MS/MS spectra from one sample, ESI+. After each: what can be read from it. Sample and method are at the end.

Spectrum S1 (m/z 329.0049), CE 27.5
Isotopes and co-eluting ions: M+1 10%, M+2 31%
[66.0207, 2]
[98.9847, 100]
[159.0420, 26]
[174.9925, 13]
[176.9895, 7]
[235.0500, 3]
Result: Tentative composition C9H19Cl3O4P+. What was isolated is the M+2 isotope of that ion. Retention time: 21.4 min.

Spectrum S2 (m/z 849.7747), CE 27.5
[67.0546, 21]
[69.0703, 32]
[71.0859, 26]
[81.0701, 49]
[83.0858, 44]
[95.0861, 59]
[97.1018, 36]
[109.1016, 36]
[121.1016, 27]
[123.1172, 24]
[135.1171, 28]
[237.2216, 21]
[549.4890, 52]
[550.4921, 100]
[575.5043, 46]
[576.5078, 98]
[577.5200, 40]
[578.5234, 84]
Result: The ion is C53H102NO6+. Class: Glycerolipids. What was isolated is the M+1 isotope of that ion. Retention time: 21.5 min.

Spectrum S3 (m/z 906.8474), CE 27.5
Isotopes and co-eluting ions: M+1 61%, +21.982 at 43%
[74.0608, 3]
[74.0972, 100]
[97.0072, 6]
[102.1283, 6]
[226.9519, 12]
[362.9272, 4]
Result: Fragments with one fitting formula: 102.1283 C6H16N+, 74.0972 C4H12N+. No formula scored well. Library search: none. Retention time: 21.6 min.

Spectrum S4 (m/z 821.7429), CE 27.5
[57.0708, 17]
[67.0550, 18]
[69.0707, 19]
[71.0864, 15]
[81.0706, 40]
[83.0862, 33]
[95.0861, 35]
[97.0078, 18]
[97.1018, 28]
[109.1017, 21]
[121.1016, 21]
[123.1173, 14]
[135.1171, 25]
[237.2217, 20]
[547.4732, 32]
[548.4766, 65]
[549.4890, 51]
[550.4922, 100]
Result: The ion is C51H98NO6+. What was isolated is the M+1 isotope of that ion. Retention time: 21.7 min.

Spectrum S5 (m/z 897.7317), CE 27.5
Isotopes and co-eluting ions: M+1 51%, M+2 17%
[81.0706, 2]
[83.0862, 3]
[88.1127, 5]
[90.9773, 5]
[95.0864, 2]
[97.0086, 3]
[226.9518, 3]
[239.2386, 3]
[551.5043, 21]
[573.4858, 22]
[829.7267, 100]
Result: The ion is C55H102KO6+. Another ion of the same compound would help confirm this. Retention time: 21.8 min.

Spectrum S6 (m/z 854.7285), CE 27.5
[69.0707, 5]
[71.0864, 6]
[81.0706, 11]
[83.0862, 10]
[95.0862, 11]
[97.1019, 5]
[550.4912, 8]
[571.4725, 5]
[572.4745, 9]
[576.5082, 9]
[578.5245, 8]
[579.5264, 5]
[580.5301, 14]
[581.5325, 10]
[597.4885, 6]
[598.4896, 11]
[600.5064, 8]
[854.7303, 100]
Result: The ion is C53H98NaO6+. What was isolated is the M+1 isotope of that ion. Retention time: 21.8 min.

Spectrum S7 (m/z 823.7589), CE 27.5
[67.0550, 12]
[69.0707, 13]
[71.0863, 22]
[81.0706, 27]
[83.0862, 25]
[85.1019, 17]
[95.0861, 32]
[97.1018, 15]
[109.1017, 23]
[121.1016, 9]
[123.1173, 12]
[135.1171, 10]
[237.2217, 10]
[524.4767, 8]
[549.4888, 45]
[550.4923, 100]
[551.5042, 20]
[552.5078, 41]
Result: The ion is C51H100NO6+. What was isolated is the M+1 isotope of that ion. Retention time: 21.9 min.

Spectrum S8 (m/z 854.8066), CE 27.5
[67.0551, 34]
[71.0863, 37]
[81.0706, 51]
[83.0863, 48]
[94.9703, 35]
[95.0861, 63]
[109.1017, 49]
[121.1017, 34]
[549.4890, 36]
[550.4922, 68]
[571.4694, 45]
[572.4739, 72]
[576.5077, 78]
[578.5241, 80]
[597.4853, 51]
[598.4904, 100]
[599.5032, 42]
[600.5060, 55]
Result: Fragments with one fitting formula: 121.1017 C9H13+, 109.1017 C8H13+, 95.0861 C7H11+, 83.0863 C6H11+, 81.0706 C6H9+, 71.0863 C5H11+, 67.0551 C5H7+. No formula scored well. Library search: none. The spectrum may be mixed. Retention time: 21.9 min.

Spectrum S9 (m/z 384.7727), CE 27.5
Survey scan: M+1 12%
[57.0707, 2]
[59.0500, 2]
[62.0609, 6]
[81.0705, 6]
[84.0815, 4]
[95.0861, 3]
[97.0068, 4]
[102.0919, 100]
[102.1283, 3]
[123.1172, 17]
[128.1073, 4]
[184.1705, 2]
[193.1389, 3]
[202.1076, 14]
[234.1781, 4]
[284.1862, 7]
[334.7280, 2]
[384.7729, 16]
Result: Fragments with one fitting formula: 123.1172 C9H15+, 102.0919 C5H12NO+, 81.0705 C6H9+, 62.0609 C2H8NO+. No formula scored well. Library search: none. Retention time: 22.6 min.

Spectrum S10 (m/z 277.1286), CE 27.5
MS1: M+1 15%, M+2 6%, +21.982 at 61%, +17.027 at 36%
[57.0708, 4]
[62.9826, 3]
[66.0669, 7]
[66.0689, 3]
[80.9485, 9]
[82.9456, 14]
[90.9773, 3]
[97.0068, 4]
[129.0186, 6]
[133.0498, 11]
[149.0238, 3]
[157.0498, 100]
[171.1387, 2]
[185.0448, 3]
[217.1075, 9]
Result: [M+H]+ of C12H20O7, probably Triethyl citrate, CCOC(=O)CC(O)(CC(=O)OCC)C(=O)OCC. Retention time: 22.6 min.
Fragment ions: 217.1075 C10H17O5+ (loss of C2H4O2) | 157.0498 C7H9O4+ (loss of C5H12O3) | 133.0498 C5H9O4+ (loss of C7H12O3) | 129.0186 C5H5O4+ (loss of C7H16O3)
Chance of each structure for C12H20O7 [M+H]+: Triethyl citrate, CCOC(=O)CC(O)(CC(=O)OCC)C(=O)OCC (0.88) | not listed (0.12)

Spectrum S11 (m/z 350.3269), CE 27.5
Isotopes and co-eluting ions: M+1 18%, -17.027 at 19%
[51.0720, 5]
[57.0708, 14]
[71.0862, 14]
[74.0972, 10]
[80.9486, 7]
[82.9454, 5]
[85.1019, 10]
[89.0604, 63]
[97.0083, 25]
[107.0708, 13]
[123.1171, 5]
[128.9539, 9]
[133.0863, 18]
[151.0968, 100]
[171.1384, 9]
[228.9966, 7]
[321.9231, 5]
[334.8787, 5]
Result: Ion C19H44NO4+, likely [M+NH4]+ of C19H40O4; structure open. Retention time: 22.6 min.
Fragment ions: 171.1384 C10H19O2+ (loss of C9H25NO2) | 151.0968 C6H15O4+ (loss of C13H29N) | 123.1171 C9H15+ | 107.0708 C4H11O3+ | 85.1019 C6H13+ | 71.0862 C5H11+ | 57.0708 C4H9+
Chance of each structure for C19H40O4 [M+NH4]+: 2-[2-(2-tridecoxyethoxy)ethoxy]ethanol, CCCCCCCCCCCCCOCCOCCOCCO (0.49) | 2-[2-(2-tridecan-2-yloxyethoxy)ethoxy]ethanol, CCCCCCCCCCCC(C)OCCOCCOCCO (0.05) | not listed (0.46)

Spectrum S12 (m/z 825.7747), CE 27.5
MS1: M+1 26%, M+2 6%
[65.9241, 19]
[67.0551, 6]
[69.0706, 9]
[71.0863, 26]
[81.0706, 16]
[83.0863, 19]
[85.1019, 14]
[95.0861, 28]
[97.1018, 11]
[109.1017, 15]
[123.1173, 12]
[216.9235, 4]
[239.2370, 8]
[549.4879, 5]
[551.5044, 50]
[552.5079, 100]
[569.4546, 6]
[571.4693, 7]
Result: Fragments with one fitting formula: 123.1173 C9H15+, 109.1017 C8H13+, 97.1018 C7H13+, 95.0861 C7H11+, 85.1019 C6H13+, 83.0863 C6H11+, 81.0706 C6H9+, 71.0863 C5H11+, 69.0706 C5H9+, 67.0551 C5H7+. No formula scored well. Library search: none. Retention time: 22.6 min.

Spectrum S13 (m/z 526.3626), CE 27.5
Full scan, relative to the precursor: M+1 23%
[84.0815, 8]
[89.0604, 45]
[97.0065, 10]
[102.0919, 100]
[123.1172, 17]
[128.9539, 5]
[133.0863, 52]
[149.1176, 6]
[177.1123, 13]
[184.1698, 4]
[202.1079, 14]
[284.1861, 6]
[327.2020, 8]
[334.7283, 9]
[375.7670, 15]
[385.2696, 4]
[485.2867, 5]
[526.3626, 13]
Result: Fragments with one fitting formula: 149.1176 C7H17O3+, 133.0863 C6H13O3+, 123.1172 C9H15+, 102.0919 C5H12NO+, 89.0604 C4H9O2+, 84.0815 C5H10N+. No formula scored well. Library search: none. Retention time: 23.0 min.

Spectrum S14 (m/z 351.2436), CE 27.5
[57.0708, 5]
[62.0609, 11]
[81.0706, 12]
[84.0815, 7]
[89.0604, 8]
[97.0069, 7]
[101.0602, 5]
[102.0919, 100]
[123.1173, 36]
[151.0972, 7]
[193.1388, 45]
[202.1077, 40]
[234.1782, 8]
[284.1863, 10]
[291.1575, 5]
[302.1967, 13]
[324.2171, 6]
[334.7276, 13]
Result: Fragments with one fitting formula: 151.0972 C6H15O4+, 123.1173 C9H15+, 102.0919 C5H12NO+, 101.0602 C5H9O2+, 89.0604 C4H9O2+, 84.0815 C5H10N+, 81.0706 C6H9+, 62.0609 C2H8NO+. No formula scored well. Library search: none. The spectrum may be mixed. Retention time: 23.3 min.

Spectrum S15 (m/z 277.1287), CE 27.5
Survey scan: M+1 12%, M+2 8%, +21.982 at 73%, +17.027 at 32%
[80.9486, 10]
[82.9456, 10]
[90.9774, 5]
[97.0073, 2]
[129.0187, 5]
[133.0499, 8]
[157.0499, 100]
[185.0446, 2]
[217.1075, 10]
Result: [M+H]+ of C12H20O7, probably Triethyl citrate, CCOC(=O)CC(O)(CC(=O)OCC)C(=O)OCC. Retention time: 23.6 min.
Fragment ions: 217.1075 C10H17O5+ (loss of C2H4O2) | 157.0499 C7H9O4+ (loss of C5H12O3) | 133.0499 C5H9O4+ (loss of C7H12O3) | 129.0187 C5H5O4+ (loss of C7H16O3)
Chance of each structure for C12H20O7 [M+H]+: Triethyl citrate, CCOC(=O)CC(O)(CC(=O)OCC)C(=O)OCC (0.88) | not listed (0.12)

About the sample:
Species: Homo sapiens
Acquired on: Thermo Q Exactive Orbitrap
Time: day 19
Material: Adipocyte spheroids
Treatment: adipogenic differentiation cocktail
Extract: hexane phase
Strain: TERT-hWA
Method: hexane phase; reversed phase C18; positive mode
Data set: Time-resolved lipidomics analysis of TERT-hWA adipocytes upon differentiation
